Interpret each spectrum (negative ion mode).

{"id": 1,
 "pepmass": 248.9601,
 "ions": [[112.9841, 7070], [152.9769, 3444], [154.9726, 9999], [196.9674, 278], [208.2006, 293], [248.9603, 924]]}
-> Reads as inorganic or metal-containing ion. Estimated probability 0.80. Eluted at 17.5 min. CE 21.5.

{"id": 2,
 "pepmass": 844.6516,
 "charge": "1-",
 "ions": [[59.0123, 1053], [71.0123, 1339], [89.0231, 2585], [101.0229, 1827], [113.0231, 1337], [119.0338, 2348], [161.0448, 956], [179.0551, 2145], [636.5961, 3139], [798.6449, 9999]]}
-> The ion is C47H90NO11-. Eluted at 17.5 min. CE 21.5.

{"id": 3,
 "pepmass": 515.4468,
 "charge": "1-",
 "ions": [[115.0305, 118], [159.0882, 119], [189.1681, 119], [190.8102, 120], [330.9571, 130], [345.6978, 131], [465.1023, 141], [471.4561, 1171, "C33H59O-"], [515.4467, 9999, "C34H59O3- precursor"]]}
-> The ion is C34H59O3-. This scan alone may not settle the call. Estimated probability 0.90. Eluted at 17.5 min. CE 21.5.

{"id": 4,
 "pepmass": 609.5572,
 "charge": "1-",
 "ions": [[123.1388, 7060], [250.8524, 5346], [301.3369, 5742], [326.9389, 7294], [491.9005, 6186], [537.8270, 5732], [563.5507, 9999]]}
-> Best ion formula, uncertain: C37H73N2O4-. Some main peaks are unassigned, so the spectrum may be mixed. Eluted at 17.6 min. CE 21.5.

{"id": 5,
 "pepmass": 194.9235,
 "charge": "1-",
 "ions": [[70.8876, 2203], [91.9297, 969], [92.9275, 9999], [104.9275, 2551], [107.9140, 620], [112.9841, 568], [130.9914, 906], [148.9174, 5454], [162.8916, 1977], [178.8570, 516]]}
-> Reads as inorganic or metal-containing ion. Estimated probability 0.80. Eluted at 17.6 min. CE 21.5.

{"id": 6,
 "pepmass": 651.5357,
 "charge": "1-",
 "ions": [[70.0089, 99], [205.1590, 214, "C14H21O-"], [607.5436, 55, "C42H71O2-"], [651.5358, 9999, "C43H71O4- precursor"]]}
-> C43H71O4-; most likely C43H72O4 as [M-H]-. No structure assigned. This scan alone may not settle the call. Estimated probability 0.76. Eluted at 17.7 min. CE 21.5.

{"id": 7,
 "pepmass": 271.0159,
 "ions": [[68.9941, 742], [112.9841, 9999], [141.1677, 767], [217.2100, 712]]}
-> Reads as inorganic or metal-containing ion. This scan alone may not settle the call. Estimated probability 0.78. Eluted at 17.7 min. CE 21.5.

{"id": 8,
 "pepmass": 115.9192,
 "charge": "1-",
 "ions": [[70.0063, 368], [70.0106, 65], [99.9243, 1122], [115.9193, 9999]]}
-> Reads as inorganic or metal-containing ion. This scan alone may not settle the call. Estimated probability 0.78. Eluted at 17.9 min. CE 21.5.

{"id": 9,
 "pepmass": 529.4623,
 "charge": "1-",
 "ions": [[104.9664, 129], [242.8324, 144], [376.2603, 158], [485.4723, 1509, "C34H61O-"], [529.4623, 9999, "C35H61O3- precursor"]]}
-> C35H61O3-; most likely C35H62O3 as [M-H]-. No structure assigned. Estimated probability 0.72. Eluted at 17.9 min. CE 21.5.

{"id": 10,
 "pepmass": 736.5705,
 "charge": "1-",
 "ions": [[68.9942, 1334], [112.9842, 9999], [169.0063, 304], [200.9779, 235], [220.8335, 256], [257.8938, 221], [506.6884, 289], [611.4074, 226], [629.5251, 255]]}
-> Best ion formula, uncertain: C41H79NNaO8-. Another ion of the same compound would help confirm this. Eluted at 18.0 min. CE 21.5.

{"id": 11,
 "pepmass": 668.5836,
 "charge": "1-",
 "ions": [[63.9273, 275], [71.9999, 288], [133.8304, 341], [186.7896, 317], [380.3549, 444], [434.3723, 456], [608.5051, 343], [622.5773, 9999, "C39H76NO4-"]]}
-> Best ion formula, uncertain: C40H78NO6-. Estimated probability 0.86. Eluted at 18.0 min. CE 21.5.

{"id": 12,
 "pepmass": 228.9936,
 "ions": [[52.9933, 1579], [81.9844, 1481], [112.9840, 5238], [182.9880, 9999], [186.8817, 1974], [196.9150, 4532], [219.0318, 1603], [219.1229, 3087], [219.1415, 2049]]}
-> Best ion formula, uncertain: C4H3F6O4-. Another ion of the same compound would help confirm this. Eluted at 18.0 min. CE 21.5.

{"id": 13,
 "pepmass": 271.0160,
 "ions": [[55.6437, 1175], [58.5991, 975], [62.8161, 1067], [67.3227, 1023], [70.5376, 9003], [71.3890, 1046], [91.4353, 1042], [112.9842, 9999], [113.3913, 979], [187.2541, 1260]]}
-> Reads as inorganic or metal-containing ion. This scan alone may not settle the call. Estimated probability 0.78. Eluted at 18.1 min. CE 21.5.

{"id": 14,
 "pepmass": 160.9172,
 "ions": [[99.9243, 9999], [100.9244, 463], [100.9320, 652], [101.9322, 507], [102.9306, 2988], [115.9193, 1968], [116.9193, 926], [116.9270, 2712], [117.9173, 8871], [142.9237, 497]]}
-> Reads as inorganic or metal-containing ion. Estimated probability 0.80. The spectrum may be mixed. Eluted at 18.1 min. CE 21.5.

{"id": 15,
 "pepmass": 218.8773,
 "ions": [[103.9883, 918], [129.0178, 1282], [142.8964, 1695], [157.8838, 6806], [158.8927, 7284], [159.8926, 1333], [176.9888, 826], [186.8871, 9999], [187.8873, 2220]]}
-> Reads as inorganic or metal-containing ion. Estimated probability 0.80. Eluted at 18.2 min. CE 21.5.

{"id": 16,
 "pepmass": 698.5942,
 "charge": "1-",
 "ions": [[59.6855, 336], [60.4460, 306], [71.1920, 527], [71.1957, 920], [72.5114, 587], [92.2164, 289], [95.5131, 292], [133.7283, 302], [144.8044, 297], [652.5879, 9999, "C40H78NO5-"]]}
-> The ion is C41H80NO7-. This scan alone may not settle the call. Estimated probability 0.98. Eluted at 18.2 min. CE 21.5.

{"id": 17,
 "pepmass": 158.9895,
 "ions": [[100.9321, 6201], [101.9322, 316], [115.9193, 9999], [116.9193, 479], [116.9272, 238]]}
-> Reads as inorganic or metal-containing ion. Estimated probability 0.80. The spectrum may be mixed. Eluted at 18.2 min. CE 21.5.

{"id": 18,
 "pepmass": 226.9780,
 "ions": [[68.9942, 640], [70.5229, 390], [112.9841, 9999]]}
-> Reads as inorganic or metal-containing ion. This scan alone may not settle the call. Estimated probability 0.78. Eluted at 18.2 min. CE 21.5.

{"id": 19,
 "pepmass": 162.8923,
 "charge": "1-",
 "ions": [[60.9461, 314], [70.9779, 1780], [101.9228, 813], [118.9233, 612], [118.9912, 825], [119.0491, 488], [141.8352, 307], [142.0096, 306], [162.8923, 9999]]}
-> Reads as inorganic or metal-containing ion. Estimated probability 0.65. Eluted at 18.3 min. CE 21.5.

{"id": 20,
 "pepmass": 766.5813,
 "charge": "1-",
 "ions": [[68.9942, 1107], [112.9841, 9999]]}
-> Best ion formula, uncertain: C42H81NNaO9-. Another ion of the same compound would help confirm this. Some main peaks are unassigned, so the spectrum may be mixed. Eluted at 18.3 min. CE 21.5.

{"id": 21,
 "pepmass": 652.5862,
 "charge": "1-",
 "ions": [[70.0738, 466], [70.0780, 133], [255.1643, 76], [355.3216, 770, "C22H43O3-"], [398.3636, 188, "C24H48NO3-"], [410.3653, 294], [569.8675, 70], [634.5702, 72], [646.3061, 71], [652.5882, 9999, "C40H78NO5- precursor"]]}
-> Tentatively the lipid Cer 40:1;O4 (C40H79NO5, [M-H]-). Another ion of the same compound would help confirm this. Estimated probability 0.58. Eluted at 18.3 min. CE 21.5.

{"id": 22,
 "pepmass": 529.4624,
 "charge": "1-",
 "ions": [[125.9980, 114], [148.8800, 102], [485.4724, 1340, "C34H61O-"], [529.4621, 9999, "C35H61O3- precursor"]]}
-> C35H61O3-; most likely C35H62O3 as [M-H]-. No structure assigned. Estimated probability 0.71. Eluted at 18.4 min. CE 21.5.

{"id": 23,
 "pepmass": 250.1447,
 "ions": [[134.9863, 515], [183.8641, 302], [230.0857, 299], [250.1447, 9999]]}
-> Reads as inorganic or metal-containing ion. This scan alone may not settle the call. Estimated probability 0.78. Eluted at 18.5 min. CE 21.5.

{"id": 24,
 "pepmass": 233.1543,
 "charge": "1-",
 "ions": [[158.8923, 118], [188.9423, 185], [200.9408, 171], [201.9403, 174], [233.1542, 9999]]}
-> Reads as inorganic or metal-containing ion. This scan alone may not settle the call. Estimated probability 0.78. Eluted at 18.6 min. CE 21.5.

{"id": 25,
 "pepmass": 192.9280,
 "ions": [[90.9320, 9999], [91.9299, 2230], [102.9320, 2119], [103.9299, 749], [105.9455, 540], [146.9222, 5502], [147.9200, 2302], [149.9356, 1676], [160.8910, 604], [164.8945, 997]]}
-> Reads as inorganic or metal-containing ion. Estimated probability 0.80. Eluted at 18.7 min. CE 21.5.

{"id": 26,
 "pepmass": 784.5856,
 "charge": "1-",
 "ions": [[86.9811, 316], [115.9192, 476], [158.9744, 981], [279.2329, 9999, "C18H31O2-"], [293.2485, 1704, "C19H33O2-"], [311.2944, 788, "C20H39O2-"], [325.3106, 3188, "C21H41O2-"], [522.3575, 557, "C26H53NO7P-"], [784.5855, 6806, "C44H83NO8P- precursor"]]}
-> C44H83NO8P-; most likely C44H84NO8P as [M-H]-. No structure assigned. Estimated probability 0.99. Eluted at 18.7 min. CE 21.5.

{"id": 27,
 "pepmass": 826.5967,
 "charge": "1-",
 "ions": [[219.7806, 352], [279.2326, 6357, "C18H31O2-"], [339.3258, 1703, "C22H43O2-"], [409.2030, 362], [826.5980, 9999, "C46H85NO9P- precursor"]]}
-> Tentatively CCCCCC=CCC=CCCCCCCCC(=O)OCC(COP(=O)(O)OCCNC(=O)CCCCC)OC(=O)CCCCCCCCCCCCCCCC or a related isomer (C46H86NO9P, [M-H]-). Class: Glycerophospholipids. Estimated probability 0.51. Eluted at 18.7 min. CE 21.5.
Ranked candidates for C46H86NO9P [M-H]-: CCCCCC=CCC=CCCCCCCCC(=O)OCC(COP(=O)(O)OCCNC(=O)CCCCCCC)OC(=O)CCCCCCCCCCCCCC: 6%; CCCCCC=CCC=CCCCCCCCC(=O)OCC(COP(=O)(O)OCCNC(=O)CCCCC)OC(=O)CCCCCCCCCCCCCCCC: 4%; CCCCCC=CCC=CCCCCCCCC(=O)OCC(COP(=O)(O)OCCNC(=O)CCCCCCCCC)OC(=O)CCCCCCCCCCCC: 3%; something else: 87%

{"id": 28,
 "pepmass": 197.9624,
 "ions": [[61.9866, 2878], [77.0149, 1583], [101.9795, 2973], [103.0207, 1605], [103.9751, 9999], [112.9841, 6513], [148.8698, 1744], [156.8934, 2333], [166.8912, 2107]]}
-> Reads as inorganic or metal-containing ion. Estimated probability 0.80. Eluted at 18.7 min. CE 21.5.

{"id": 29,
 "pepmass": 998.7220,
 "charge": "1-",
 "ions": [[110.9660, 238], [110.9725, 401], [277.2170, 2810, "C18H29O2-"], [279.2327, 4702, "C18H31O2-"], [349.1029, 209], [736.4909, 355, "C41H71NO8P-"], [998.7222, 9999, "C59H101NO9P- precursor"]]}
-> C59H101NO9P-; most likely C59H102NO9P as [M-H]-. No structure assigned. Class: Glycerophospholipids. Estimated probability 0.97. Eluted at 18.8 min. CE 21.5.
Ranked candidates for C59H102NO9P [M-H]-: CCC=CCC=CCC=CCCCCCCCC(=O)OC(COC(=O)CCCCCCCC=CCC=CCCCCC)COP(=O)(O)OCCNC(=O)CCCCCCCC=CCC=CCCCCC: 30%; something else: 70%

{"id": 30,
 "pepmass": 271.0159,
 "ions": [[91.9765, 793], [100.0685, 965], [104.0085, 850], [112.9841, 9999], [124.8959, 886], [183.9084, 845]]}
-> Reads as inorganic or metal-containing ion. Estimated probability 0.65. Eluted at 18.9 min. CE 21.5.

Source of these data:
Species: Solanum lycopersicum
MS platform: Thermo Q Exactive Plus Orbitrap
This injection: method: C30 reversed phase, negative mode; treatment: hypoxia (48 h waterlogging); extract: isopropanol/chloroform/methanol lipid extraction; strain: Moneymaker; material: roots; chromatography: Reversed phase; Thermo Accucore C30 (150 x 2.1mm,2.6um)
Study: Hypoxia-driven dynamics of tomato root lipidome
